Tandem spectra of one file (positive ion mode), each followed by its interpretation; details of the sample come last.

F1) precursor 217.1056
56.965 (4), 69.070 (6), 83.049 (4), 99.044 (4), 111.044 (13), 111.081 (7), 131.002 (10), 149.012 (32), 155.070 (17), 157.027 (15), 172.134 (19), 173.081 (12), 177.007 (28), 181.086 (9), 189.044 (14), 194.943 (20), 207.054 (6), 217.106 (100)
Best ion formula, uncertain: C9H14N4NaO+. This scan alone may not settle the call. Much of the strong signal is not assigned to this ion. Eluted at 53 s.

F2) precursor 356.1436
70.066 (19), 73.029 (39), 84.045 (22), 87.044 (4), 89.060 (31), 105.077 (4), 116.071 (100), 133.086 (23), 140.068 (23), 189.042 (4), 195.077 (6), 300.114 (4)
Best ion formula, uncertain: C15H22N3O7+. Confidence 0.50. Eluted at 52 s.
Candidates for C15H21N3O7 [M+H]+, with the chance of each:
- 0.14 O=C(O)CCC(NC(=O)C1CCC(=O)N1)C(=O)N1CCCC1C(=O)O (in silico)
- 0.86 something else
Annotated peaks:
- m/z 70.066 C4H8N+
- m/z 73.029 C3H5O2+
- m/z 84.045 C4H6NO+
- m/z 89.060 C4H9O2+
- m/z 116.071 C5H10NO2+
- m/z 133.086 C6H13O3+
- m/z 195.077 C9H11N2O3+

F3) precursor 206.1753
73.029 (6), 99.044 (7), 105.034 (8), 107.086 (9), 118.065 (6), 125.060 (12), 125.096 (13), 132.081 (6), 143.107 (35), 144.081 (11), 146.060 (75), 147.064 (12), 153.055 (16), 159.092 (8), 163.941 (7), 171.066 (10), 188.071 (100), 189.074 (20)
The ion is C10H24NO3+. This scan alone may not settle the call. Much of the strong signal is not assigned to this ion. Eluted at 55 s.

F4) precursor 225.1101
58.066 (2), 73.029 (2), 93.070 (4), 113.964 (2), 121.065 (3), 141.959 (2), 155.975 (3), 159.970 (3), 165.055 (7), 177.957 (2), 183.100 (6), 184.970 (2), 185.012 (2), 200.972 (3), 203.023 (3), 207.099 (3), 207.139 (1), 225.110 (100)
Best ion formula, uncertain: C10H18NaO4+. This scan alone may not settle the call. Eluted at 54 s.

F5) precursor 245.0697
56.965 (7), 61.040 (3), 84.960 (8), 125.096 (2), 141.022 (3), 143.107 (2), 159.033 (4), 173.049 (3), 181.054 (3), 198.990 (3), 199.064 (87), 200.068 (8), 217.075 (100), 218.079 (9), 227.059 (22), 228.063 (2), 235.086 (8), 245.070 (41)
Reads as metal adduct ion. Confidence 0.85. Eluted at 56 s.

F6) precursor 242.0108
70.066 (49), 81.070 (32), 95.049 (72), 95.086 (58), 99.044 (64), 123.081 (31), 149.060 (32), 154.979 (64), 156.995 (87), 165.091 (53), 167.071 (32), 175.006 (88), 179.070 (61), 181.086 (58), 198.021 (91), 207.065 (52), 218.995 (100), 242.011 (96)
Probably not a sample metabolite as such: iron adduct ion, FeC8H12NO4+. This scan alone may not settle the call. Confidence 0.78. Eluted at 53 s.

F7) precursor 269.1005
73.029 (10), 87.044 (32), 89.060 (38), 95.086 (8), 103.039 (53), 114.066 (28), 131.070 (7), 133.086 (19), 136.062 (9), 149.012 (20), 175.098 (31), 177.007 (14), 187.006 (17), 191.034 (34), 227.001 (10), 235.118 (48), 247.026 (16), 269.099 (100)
Best ion formula, uncertain: C11H18NaO6+. This ion alone may not settle the call. Eluted at 50 s.

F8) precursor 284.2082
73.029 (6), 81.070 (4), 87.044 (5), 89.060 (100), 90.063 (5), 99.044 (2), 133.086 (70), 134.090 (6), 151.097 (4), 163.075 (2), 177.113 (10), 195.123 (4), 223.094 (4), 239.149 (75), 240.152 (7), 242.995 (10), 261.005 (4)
Tentatively 3,6,9,12,15-Pentaoxaheptadecan-1-ol, CCOCCOCCOCCOCCOCCO (C12H26O6, [M+NH4]+). Confidence 0.55. Eluted at 54 s.
Candidates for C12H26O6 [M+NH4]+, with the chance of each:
- 0.55 3,6,9,12,15-Pentaoxaheptadecan-1-ol, CCOCCOCCOCCOCCOCCO
- 0.45 something else
Annotated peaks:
- m/z 73.029 C3H5O2+
- m/z 87.044 C4H7O2+
- m/z 89.060 C4H9O2+
- m/z 133.086 C6H13O3+
- m/z 195.123 C8H19O5+ (loss of C4H11NO)
- m/z 239.149 C10H23O6+ (loss of C2H7N)

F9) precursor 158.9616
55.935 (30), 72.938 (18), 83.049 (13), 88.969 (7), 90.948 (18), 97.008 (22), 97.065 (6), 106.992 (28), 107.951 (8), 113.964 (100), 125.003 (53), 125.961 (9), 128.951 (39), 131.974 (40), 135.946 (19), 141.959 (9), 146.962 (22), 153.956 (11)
Reads as inorganic or metal-containing ion. Confidence 0.80. Eluted at 55 s.

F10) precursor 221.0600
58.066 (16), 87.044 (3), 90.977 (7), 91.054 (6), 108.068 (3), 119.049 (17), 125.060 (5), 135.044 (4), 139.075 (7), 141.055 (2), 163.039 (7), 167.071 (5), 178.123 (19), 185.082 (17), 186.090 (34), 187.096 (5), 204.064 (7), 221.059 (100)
The ion is C10H10ClN4+. This scan alone may not settle the call. Eluted at 53 s.

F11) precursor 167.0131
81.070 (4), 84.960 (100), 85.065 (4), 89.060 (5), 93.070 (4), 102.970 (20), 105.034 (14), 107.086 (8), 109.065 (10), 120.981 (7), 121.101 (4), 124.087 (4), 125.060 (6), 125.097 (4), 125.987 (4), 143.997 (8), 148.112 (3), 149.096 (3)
Probably not a sample metabolite as such: calcium adduct ion, CaC5H7N2O2+. Confidence 0.54. Eluted at 50 s.

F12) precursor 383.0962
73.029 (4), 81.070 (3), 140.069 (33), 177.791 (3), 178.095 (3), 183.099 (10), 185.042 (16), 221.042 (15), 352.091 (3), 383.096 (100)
The ion is C15H20NaO10+. Confidence 0.99. Eluted at 58 s.
Annotated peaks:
- m/z 73.029 C3H5O2+
- m/z 81.070 C6H9+
- m/z 183.099 C8H16NaO3+
- m/z 185.042 C6H10NaO5+
- m/z 221.042 C9H10NaO5+
- m/z 383.096 C15H20NaO10+ precursor

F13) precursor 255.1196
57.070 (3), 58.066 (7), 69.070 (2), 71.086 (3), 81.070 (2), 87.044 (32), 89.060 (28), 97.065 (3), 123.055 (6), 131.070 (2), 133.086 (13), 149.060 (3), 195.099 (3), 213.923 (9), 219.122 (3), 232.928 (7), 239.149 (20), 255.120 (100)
Likely formula C11H20O5 ([M+Na]+, ion C11H20NaO5+). This scan alone may not settle the call. Confidence 0.73. Eluted at 53 s.
Annotated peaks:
- m/z 57.070 C4H9+
- m/z 69.070 C5H9+
- m/z 71.086 C5H11+
- m/z 81.070 C6H9+
- m/z 87.044 C4H7O2+
- m/z 89.060 C4H9O2+
- m/z 97.065 C6H9O+
- m/z 131.070 C6H11O3+
- m/z 133.086 C6H13O3+
- m/z 149.060 C9H9O2+
- m/z 195.099 C9H16NaO3+ (loss of C2H4O2)
- m/z 219.122 C10H19O5+ (loss of CHNa)
- m/z 255.120 C11H20NaO5+ precursor

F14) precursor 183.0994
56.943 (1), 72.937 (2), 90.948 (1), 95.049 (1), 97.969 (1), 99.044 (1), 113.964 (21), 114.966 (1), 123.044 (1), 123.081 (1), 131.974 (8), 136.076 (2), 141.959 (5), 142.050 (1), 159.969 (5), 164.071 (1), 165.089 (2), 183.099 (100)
Best ion formula, uncertain: C6H11N6O+. This scan alone may not settle the call. Eluted at 55 s.

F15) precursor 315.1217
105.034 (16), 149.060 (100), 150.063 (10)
Likely Diethylene glycol dibenzoate, O=C(OCCOCCOC(=O)c1ccccc1)c1ccccc1 (C18H18O5, [M+H]+). Confidence 0.84. Eluted at 55 s.
Candidates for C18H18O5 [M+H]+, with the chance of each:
- 0.84 Diethylene glycol dibenzoate, O=C(OCCOCCOC(=O)c1ccccc1)c1ccccc1
- 0.16 something else
Annotated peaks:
- m/z 105.034 C7H5O+ benzoyl
- m/z 149.060 C9H9O2+ (piece *CCOC(=O)c1ccccc1)

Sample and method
Sample origin: Homo sapiens
Instrument: Q Exactive
Method: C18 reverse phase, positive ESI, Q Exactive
Time: day 4
Extract: ethanol-water (9:1)
Material: feces
Repository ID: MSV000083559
